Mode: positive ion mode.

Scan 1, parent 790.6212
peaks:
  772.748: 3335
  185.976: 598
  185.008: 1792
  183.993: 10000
Ion formula probably C44H87NO8P+. What was isolated is the M+2 isotope of that ion. Retention 22.4 min.

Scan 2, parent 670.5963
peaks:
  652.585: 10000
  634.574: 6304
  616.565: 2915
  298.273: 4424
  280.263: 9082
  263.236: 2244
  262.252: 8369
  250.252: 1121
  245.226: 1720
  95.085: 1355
Tentatively the lipid Cer 40:1;O5 (C40H79NO6, [M+H]+). Confidence 0.86. Retention 22.4 min.
Peak assignments: 652.585: C40H78NO5+; 634.574: C40H76NO4+; 616.565: C40H74NO3+; 298.273: C18H36NO2+; 280.263: C18H34NO+; 263.236: C18H31O+; 262.252: C18H32N+; 250.252: C17H32N+; 245.226: C18H29+; 95.085: C7H11+

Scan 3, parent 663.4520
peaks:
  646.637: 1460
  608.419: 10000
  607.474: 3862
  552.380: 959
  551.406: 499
Ion formula probably C42H64O4P+. A better scan would help confirm this. Retention 22.4 min.

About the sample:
Source given for the study: soil microbial community
Mass spectrometer: LTQ Orbitrap Velos Pro
Study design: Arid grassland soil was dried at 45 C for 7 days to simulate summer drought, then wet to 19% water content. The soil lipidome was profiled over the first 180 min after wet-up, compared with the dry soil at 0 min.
Sample metadata: treatment: rewetting with water to 19% gravimetric water; method: LC-MS/MS positive mode, reversed-phase lipidomics; time: 20 min after wet-up; material: arid grassland soil
Data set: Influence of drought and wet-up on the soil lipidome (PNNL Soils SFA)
